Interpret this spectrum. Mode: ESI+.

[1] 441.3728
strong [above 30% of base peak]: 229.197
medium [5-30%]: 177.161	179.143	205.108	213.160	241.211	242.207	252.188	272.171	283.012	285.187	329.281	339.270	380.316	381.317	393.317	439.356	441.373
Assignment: Tentative composition C30H49O2+. It comes off at 6.7 min.

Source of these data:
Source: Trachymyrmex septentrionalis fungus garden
MS platform: maXis
Method: C18 reversed phase, ESI, maXis Q-TOF
Material: fungus garden
Extract: dichloromethane/methanol
Study: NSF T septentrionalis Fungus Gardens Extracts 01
